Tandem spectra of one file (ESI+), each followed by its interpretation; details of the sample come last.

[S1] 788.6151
strong (>30%): 184.061 [C8H10NO4+]
medium (5-30%): 146.965 183.787 185.064 232.012 339.286 586.423 [C32H61NO6P+] 587.410 [C32H60O7P+] 603.530 605.549 [C39H73O4+] 606.550 788.625 [C44H87NO8P+ precursor]
weak (<5%): 120.954 123.104 133.078 352.273 394.725 581.115
Assignment: Tentatively the lipid PC 36:1 (C44H86NO8P, [M+H]+). A better scan would help confirm this. It comes off at 517 s.

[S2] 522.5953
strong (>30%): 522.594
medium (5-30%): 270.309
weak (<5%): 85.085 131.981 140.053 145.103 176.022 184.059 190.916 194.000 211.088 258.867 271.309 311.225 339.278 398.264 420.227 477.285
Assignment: Best ion formula, uncertain: C36H76N+. A better scan would help confirm this. It comes off at 492 s.

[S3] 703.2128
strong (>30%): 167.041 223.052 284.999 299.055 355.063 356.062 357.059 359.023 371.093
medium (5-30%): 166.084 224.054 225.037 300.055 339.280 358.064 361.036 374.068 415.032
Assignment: Ranked ion formulas (unconfirmed): C24H39N4O20+ (score 0.18, explains 100%). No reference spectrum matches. It comes off at 602 s.

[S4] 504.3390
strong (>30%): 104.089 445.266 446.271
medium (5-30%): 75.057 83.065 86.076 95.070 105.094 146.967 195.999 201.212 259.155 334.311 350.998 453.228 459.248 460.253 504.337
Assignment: Best ion formula, uncertain: C24H52NNaO6P+. A better scan would help confirm this. Much of the strong signal is not assigned to this ion. It comes off at 415 s.

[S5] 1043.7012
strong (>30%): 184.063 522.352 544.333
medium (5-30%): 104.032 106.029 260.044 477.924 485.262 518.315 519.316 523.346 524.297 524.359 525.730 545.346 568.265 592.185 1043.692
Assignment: Best ion formula, uncertain: C52H105N2O14P2+. This ion alone may not settle the call. Much of the strong signal is not assigned to this ion. It comes off at 411 s.

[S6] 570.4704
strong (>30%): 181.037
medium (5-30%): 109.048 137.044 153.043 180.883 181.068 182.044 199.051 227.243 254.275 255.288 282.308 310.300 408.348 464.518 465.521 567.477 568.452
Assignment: Best ion formula, uncertain: C33H64NO6+. This ion alone may not settle the call. It comes off at 692 s.

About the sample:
Sample origin: Homo sapiens
Mass spectrometer: maXis
Sample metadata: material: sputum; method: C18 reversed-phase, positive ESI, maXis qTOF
Study: Cross Sectional CF Sputum Samples
Repository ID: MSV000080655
